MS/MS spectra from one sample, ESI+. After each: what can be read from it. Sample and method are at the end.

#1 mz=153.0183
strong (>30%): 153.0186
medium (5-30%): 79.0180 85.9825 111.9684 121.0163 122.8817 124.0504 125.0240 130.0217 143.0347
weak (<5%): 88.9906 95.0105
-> Composition C7H5O4+; not identified further. This scan alone may not settle the call. Eluted at 269 s.

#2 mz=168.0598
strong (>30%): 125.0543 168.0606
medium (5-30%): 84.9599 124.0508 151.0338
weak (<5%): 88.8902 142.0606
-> Composition C6H7N4O2+; not identified further. What was isolated is the M+1 isotope of that ion. Eluted at 270 s.

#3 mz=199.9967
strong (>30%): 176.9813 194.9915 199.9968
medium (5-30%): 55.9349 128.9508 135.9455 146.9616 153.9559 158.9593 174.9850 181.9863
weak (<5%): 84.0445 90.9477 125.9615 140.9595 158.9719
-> Reads as inorganic or metal-containing ion. Estimated probability 0.80. Eluted at 275 s.

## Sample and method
Sample origin: Camellia sinensis
Mass spectrometer: Thermo Q-Exactive Focus
Time: 6 years storage
Material: dark tea leaves
Treatment: Liubao tea
Factory: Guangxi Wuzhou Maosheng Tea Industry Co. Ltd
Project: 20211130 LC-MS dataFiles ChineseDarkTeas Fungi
